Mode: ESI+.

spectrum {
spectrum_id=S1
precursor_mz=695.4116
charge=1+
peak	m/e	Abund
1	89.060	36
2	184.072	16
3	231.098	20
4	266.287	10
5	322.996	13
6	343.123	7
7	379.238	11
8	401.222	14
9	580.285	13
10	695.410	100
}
Small ions: 89.060 C4H9O2+. Possible markers: 89.060 (polyethylene glycol unit). Formula: undetermined. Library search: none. It comes off at 514 s.

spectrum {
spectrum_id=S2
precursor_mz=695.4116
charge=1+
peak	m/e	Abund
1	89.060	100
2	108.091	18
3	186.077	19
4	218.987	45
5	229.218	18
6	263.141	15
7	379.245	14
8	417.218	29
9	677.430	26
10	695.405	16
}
Small ions: 89.060 C4H9O2+. Possible markers: 89.060 (polyethylene glycol unit). Formula: undetermined. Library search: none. It comes off at 514 s.

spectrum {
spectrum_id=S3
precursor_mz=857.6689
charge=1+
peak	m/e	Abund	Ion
1	72.077	12
2	81.070	11	C6H9+
3	86.095	100	C5H12N+
4	89.060	13
5	146.979	28
6	168.075	11
7	184.073	29
8	368.895	12
9	418.905	15
10	674.601	56
}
Ion formula C46H95N2NaO8P+; adduct and structure open. A better scan would help confirm this. Estimated probability 0.92. It comes off at 515 s.

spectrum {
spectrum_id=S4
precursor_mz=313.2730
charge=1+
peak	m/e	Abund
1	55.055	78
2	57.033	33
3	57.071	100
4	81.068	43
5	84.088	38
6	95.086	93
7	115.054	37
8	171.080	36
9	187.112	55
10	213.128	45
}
Tentative composition C19H37O3+. It comes off at 518 s.

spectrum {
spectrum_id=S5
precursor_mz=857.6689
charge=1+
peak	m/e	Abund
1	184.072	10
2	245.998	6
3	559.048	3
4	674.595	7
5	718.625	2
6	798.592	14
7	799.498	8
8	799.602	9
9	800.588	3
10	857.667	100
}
Ion formula C46H95N2NaO8P+; adduct and structure open. A better scan would help confirm this. It comes off at 519 s.

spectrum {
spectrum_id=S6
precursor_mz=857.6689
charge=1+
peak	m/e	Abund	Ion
1	95.085	9	C7H11+
2	184.072	32
3	207.995	13
4	674.602	100
5	675.600	39
6	676.608	19
7	798.594	54	C43H86NNaO8P+ (C3H9N lost)
8	799.599	21
9	800.597	21
10	857.673	19	precursor
}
Ion formula C46H95N2NaO8P+; adduct and structure open. Estimated probability 0.94. It comes off at 519 s.

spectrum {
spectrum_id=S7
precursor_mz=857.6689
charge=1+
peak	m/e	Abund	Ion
1	60.044	43	C2H6NO+
2	86.097	100	C5H12N+
3	87.092	42	C4H11N2+
4	117.071	43
5	146.979	40
6	170.078	32	C6H13NNaO3+
7	185.078	35
8	674.595	84
9	675.613	47
10	676.599	36
}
Ion formula C46H95N2NaO8P+; adduct and structure open. A better scan would help confirm this. Estimated probability 0.92. It comes off at 519 s.

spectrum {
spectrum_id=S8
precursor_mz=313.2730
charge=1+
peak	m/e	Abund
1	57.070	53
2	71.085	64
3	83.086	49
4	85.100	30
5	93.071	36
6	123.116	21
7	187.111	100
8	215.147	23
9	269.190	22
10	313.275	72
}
Ion formula C19H37O3+; adduct and structure open. It comes off at 520 s.

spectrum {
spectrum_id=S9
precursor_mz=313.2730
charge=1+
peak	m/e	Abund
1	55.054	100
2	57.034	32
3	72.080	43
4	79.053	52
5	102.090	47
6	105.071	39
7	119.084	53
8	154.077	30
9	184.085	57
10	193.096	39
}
Ion formula C19H37O3+; adduct and structure open. A better scan would help confirm this. It comes off at 520 s.

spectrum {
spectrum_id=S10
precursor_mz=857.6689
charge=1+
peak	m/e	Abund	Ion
1	86.096	32	C5H12N+
2	101.058	22
3	184.071	31
4	190.137	19
5	441.150	14
6	674.601	100
7	675.605	28
8	798.591	81
9	799.597	53	C42H85N2NaO8P+ (C4H10 lost)
10	801.574	22
}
Ion formula C46H95N2NaO8P+; adduct and structure open. Estimated probability 0.94. It comes off at 521 s.

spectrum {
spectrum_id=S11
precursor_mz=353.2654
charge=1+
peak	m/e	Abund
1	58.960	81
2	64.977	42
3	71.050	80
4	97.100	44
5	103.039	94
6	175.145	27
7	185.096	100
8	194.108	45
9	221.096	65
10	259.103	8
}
Tentative composition C19H38NaO4+. Another ion of the same compound would help confirm this. It comes off at 522 s.

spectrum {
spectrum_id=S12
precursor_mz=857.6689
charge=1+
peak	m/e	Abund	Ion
1	56.048	20	C3H6N+
2	86.096	100	C5H12N+
3	87.094	26
4	89.059	19
5	146.980	42
6	150.065	25
7	184.070	18
8	307.258	18	C15H35N2O4+
9	674.602	40
10	675.599	17
}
Ion formula C46H95N2NaO8P+; adduct and structure open. A better scan would help confirm this. Estimated probability 0.92. It comes off at 523 s.

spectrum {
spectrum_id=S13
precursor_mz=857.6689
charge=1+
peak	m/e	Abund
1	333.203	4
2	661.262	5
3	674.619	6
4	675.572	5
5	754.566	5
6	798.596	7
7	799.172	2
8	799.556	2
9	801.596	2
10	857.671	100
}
Ion formula C46H95N2NaO8P+; adduct and structure open. A better scan would help confirm this. It comes off at 525 s.

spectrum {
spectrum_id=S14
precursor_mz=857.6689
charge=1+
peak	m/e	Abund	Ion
1	60.045	33
2	86.097	83	C5H12N+
3	124.938	38
4	146.982	100	C2H5NaO4P+
5	184.073	39
6	293.243	44
7	307.259	53
8	674.564	24
9	674.606	99
10	675.605	71
}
C46H95N2NaO8P+; most likely C46H95N2O8P as [M+Na]+. No structure assigned. A better scan would help confirm this. Estimated probability 0.70. It comes off at 525 s.

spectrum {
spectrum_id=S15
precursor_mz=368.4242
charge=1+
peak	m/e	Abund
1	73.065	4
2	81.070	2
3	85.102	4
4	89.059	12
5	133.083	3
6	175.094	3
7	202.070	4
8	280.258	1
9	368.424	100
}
Tentative composition C25H54N+. It comes off at 526 s.

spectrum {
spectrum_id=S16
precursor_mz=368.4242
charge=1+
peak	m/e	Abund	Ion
1	57.069	24	C4H9+
2	58.066	5
3	59.049	6
4	60.081	100	C3H10N+
5	71.083	13
6	85.100	22	C6H13+
7	114.094	7
8	174.139	9
9	368.424	50	precursor
}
[M]+ of C25H54N; probably docosyl(trimethyl)azanium, CCCCCCCCCCCCCCCCCCCCCC[N+](C)(C)C or a near isomer. Class: Organonitrogen compounds. Estimated probability 0.77. It comes off at 526 s.
Chance of each structure for C25H54N [M]+: docosyl(trimethyl)azanium, CCCCCCCCCCCCCCCCCCCCCC[N+](C)(C)C (77%); none of these (23%)

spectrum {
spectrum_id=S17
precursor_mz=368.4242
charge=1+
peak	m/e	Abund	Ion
1	55.053	17	C4H7+
2	57.069	49	C4H9+
3	58.064	14	C3H8N+
4	60.081	100	C3H10N+
5	61.083	15
6	79.053	12
7	81.071	5
8	121.099	9
}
[M]+ of C25H54N; probably docosyl(trimethyl)azanium, CCCCCCCCCCCCCCCCCCCCCC[N+](C)(C)C or a near isomer. Class: Organonitrogen compounds. Estimated probability 0.74. It comes off at 527 s.
Chance of each structure for C25H54N [M]+: docosyl(trimethyl)azanium, CCCCCCCCCCCCCCCCCCCCCC[N+](C)(C)C (74%); none of these (26%)

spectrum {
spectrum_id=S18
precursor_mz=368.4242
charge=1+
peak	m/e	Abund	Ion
1	57.069	46	C4H9+
2	58.066	6
3	58.960	6
4	59.070	8
5	60.081	100	C3H10N+
6	71.086	31	C5H11+
7	72.089	5
8	73.029	5
9	161.132	9
10	368.424	68	precursor
}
[M]+ of C25H54N; probably docosyl(trimethyl)azanium, CCCCCCCCCCCCCCCCCCCCCC[N+](C)(C)C or a near isomer. Class: Organonitrogen compounds. Estimated probability 0.75. It comes off at 528 s.
Chance of each structure for C25H54N [M]+: docosyl(trimethyl)azanium, CCCCCCCCCCCCCCCCCCCCCC[N+](C)(C)C (75%); none of these (25%)

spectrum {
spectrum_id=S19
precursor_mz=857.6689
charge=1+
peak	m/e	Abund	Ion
1	86.096	4	C5H12N+
2	356.213	4
3	653.554	2
4	674.608	3
5	675.608	2
6	739.939	8
7	798.594	13	C43H86NNaO8P+ (C3H9N lost)
8	799.590	9	C42H85N2NaO8P+ (C4H10 lost)
9	800.578	2
10	857.668	100	precursor
}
Ion formula C46H95N2NaO8P+; adduct and structure open. A better scan would help confirm this. Estimated probability 0.92. It comes off at 529 s.

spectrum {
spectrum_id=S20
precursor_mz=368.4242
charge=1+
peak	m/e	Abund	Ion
1	55.054	8	C4H7+
2	57.070	38	C4H9+
3	59.068	2
4	60.081	100	C3H10N+
5	61.084	5
6	71.086	5	C5H11+
7	72.091	2
8	73.065	4
9	85.102	7
10	368.425	42	precursor
}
[M]+ of C25H54N; probably docosyl(trimethyl)azanium, CCCCCCCCCCCCCCCCCCCCCC[N+](C)(C)C or a near isomer. Class: Organonitrogen compounds. Estimated probability 0.76. It comes off at 530 s.
Chance of each structure for C25H54N [M]+: docosyl(trimethyl)azanium, CCCCCCCCCCCCCCCCCCCCCC[N+](C)(C)C (76%); none of these (24%)

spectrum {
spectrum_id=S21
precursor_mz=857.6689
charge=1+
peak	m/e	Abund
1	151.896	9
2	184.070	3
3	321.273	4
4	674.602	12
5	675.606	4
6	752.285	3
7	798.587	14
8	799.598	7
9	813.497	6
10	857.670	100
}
Ion formula C46H95N2NaO8P+; adduct and structure open. It comes off at 530 s.

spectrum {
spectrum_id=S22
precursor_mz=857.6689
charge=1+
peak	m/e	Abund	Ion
1	56.048	13	C3H6N+
2	60.044	20	C2H6NO+
3	71.073	31
4	85.101	21	C6H13+
5	86.096	100	C5H12N+
6	97.100	16
7	184.072	12
8	198.971	11
9	674.602	47
10	675.606	44
}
Ion formula C46H95N2NaO8P+; adduct and structure open. A better scan would help confirm this. Estimated probability 0.92. It comes off at 530 s.

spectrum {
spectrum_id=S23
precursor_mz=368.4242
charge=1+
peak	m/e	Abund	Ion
1	55.054	22	C4H7+
2	57.071	31	C4H9+
3	58.065	39	C3H8N+
4	59.074	4
5	60.081	100	C3H10N+
6	61.083	16
7	137.899	8
}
[M]+ of C25H54N; a weak lead is docosyl(trimethyl)azanium, CCCCCCCCCCCCCCCCCCCCCC[N+](C)(C)C or something close to it. Class: Organonitrogen compounds. Estimated probability 0.68. It comes off at 531 s.
Chance of each structure for C25H54N [M]+: docosyl(trimethyl)azanium, CCCCCCCCCCCCCCCCCCCCCC[N+](C)(C)C (68%); none of these (32%)

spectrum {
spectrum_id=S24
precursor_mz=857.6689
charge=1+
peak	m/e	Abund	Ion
1	55.017	27	C3H3O+
2	82.988	24
3	86.072	21
4	86.096	53	C5H12N+
5	98.097	13	C6H12N+
6	146.981	83
7	162.953	16	C2N2O5P+
8	308.259	16	C19H34NO2+
9	674.600	73
10	675.608	100
}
Ion formula C46H95N2NaO8P+; adduct and structure open. A better scan would help confirm this. Estimated probability 0.92. It comes off at 531 s.

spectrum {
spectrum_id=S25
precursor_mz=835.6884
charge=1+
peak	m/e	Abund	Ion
1	71.073	2
2	86.098	2
3	184.073	100	C5H15NO4P+
4	185.075	7
5	198.087	2
6	223.975	1
7	354.298	2
8	651.538	3
9	835.689	70	precursor
}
Ion formula C46H96N2O8P+; adduct and structure open. Class: Glycerophospholipids. Estimated probability 0.99. It comes off at 532 s.

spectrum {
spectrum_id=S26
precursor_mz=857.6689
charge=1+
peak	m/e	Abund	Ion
1	162.953	6	C2N2O5P+
2	183.994	3
3	468.304	2
4	674.610	5	C43H80NO4+
5	675.609	2
6	681.311	4
7	798.597	9	C43H86NNaO8P+ (C3H9N lost)
8	799.590	10	C42H85N2NaO8P+ (C4H10 lost)
9	815.430	2
10	857.670	100	precursor
}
Ion formula C46H95N2NaO8P+; adduct and structure open. A better scan would help confirm this. Estimated probability 0.92. It comes off at 532 s.

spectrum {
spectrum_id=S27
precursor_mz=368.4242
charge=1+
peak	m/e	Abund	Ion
1	57.070	27	C4H9+
2	58.065	24	C3H8N+
3	59.070	7
4	60.081	100	C3H10N+
5	61.084	16
6	67.055	6
7	71.086	7	C5H11+
8	85.100	5	C6H13+
9	144.086	4
10	368.424	26	precursor
}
[M]+ of C25H54N; probably docosyl(trimethyl)azanium, CCCCCCCCCCCCCCCCCCCCCC[N+](C)(C)C or a near isomer. Class: Organonitrogen compounds. Estimated probability 0.76. It comes off at 537 s.
Chance of each structure for C25H54N [M]+: docosyl(trimethyl)azanium, CCCCCCCCCCCCCCCCCCCCCC[N+](C)(C)C (76%); none of these (24%)

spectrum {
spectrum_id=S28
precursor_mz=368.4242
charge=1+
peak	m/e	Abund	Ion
1	57.070	45	C4H9+
2	58.065	17	C3H8N+
3	58.073	8
4	60.081	100	C3H10N+
5	71.084	23	C5H11+
6	113.064	3
7	133.087	5
8	174.067	4
9	199.110	5
10	368.426	28	precursor
}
[M]+ of C25H54N; probably docosyl(trimethyl)azanium, CCCCCCCCCCCCCCCCCCCCCC[N+](C)(C)C or a near isomer. Class: Organonitrogen compounds. Estimated probability 0.76. It comes off at 541 s.
Chance of each structure for C25H54N [M]+: docosyl(trimethyl)azanium, CCCCCCCCCCCCCCCCCCCCCC[N+](C)(C)C (76%); none of these (24%)

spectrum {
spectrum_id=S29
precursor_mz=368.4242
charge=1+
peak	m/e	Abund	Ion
1	55.056	21
2	57.070	64	C4H9+
3	58.065	21	C3H8N+
4	60.081	100	C3H10N+
5	61.083	18
6	71.086	17	C5H11+
7	73.028	12
8	117.057	16
9	170.195	1
10	171.193	3
}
[M]+ of C25H54N; probably docosyl(trimethyl)azanium, CCCCCCCCCCCCCCCCCCCCCC[N+](C)(C)C or a near isomer. Class: Organonitrogen compounds. Estimated probability 0.75. It comes off at 541 s.
Chance of each structure for C25H54N [M]+: docosyl(trimethyl)azanium, CCCCCCCCCCCCCCCCCCCCCC[N+](C)(C)C (75%); none of these (25%)

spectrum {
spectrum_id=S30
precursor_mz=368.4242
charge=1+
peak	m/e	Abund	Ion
1	57.070	43	C4H9+
2	58.072	5
3	60.081	100	C3H10N+
4	71.086	19	C5H11+
5	85.100	11
6	141.069	3
7	168.960	3
8	197.092	6
9	310.162	9
10	368.425	54	precursor
}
[M]+ of C25H54N; probably docosyl(trimethyl)azanium, CCCCCCCCCCCCCCCCCCCCCC[N+](C)(C)C or a near isomer. Class: Organonitrogen compounds. Estimated probability 0.76. It comes off at 542 s.
Chance of each structure for C25H54N [M]+: docosyl(trimethyl)azanium, CCCCCCCCCCCCCCCCCCCCCC[N+](C)(C)C (76%); none of these (24%)

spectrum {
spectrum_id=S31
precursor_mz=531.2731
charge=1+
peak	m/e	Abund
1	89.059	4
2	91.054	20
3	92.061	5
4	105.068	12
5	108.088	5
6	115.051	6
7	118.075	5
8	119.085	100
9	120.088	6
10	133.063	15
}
Small ions: 119.085 C9H11+, 91.054 C7H7+. Possible markers: 91.054 (benzyl or tropylium). Formula: undetermined. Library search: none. It comes off at 543 s.

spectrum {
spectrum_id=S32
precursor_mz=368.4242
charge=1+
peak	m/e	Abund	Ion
1	55.054	5	C4H7+
2	57.070	28	C4H9+
3	58.073	8
4	60.081	100	C3H10N+
5	71.085	16	C5H11+
6	93.069	5
7	153.088	8
8	166.985	2
9	200.111	4
10	368.422	20	precursor
}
[M]+ of C25H54N; probably docosyl(trimethyl)azanium, CCCCCCCCCCCCCCCCCCCCCC[N+](C)(C)C or a near isomer. Class: Organonitrogen compounds. Estimated probability 0.75. It comes off at 543 s.
Chance of each structure for C25H54N [M]+: docosyl(trimethyl)azanium, CCCCCCCCCCCCCCCCCCCCCC[N+](C)(C)C (75%); none of these (25%)

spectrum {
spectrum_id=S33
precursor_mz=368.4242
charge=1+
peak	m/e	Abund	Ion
1	57.071	11	C4H9+
2	57.983	14
3	58.065	22	C3H8N+
4	60.081	100	C3H10N+
5	61.084	11
6	72.082	7
7	117.068	2
8	179.085	3
}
[M]+ of C25H54N; probably docosyl(trimethyl)azanium, CCCCCCCCCCCCCCCCCCCCCC[N+](C)(C)C or a near isomer. Class: Organonitrogen compounds. Estimated probability 0.75. It comes off at 544 s.
Chance of each structure for C25H54N [M]+: docosyl(trimethyl)azanium, CCCCCCCCCCCCCCCCCCCCCC[N+](C)(C)C (75%); none of these (25%)

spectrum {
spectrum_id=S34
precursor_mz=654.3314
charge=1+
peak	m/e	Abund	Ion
1	57.070	100	C4H9+
2	83.048	86	C5H7O+
3	147.117	43	C11H15+
4	163.015	12	C5H8O4P+
5	175.014	23	C6H8O4P+
6	203.036	9
7	228.047	9
8	337.022	86	C11H15O8P2+
9	393.087	12	C15H23O8P2+
10	469.111	12
}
C33H54NO8P2+; most likely C33H50O8P2 as [M+NH4]+. No structure assigned. Estimated probability 0.73. It comes off at 550 s.
Chance of each structure for C33H50O8P2 [M+NH4]+: CC(C)(C)c1ccc(OP2(=O)OCC3(CO2)COP(=O)(Oc2ccc(C(C)(C)C)cc2C(C)(C)C)OC3)c(C(C)(C)C)c1 (41%); none of these (59%)

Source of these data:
MS platform: 6545 Q-TOF LC/MS
Method: methanol blank
Run type: blank
Study: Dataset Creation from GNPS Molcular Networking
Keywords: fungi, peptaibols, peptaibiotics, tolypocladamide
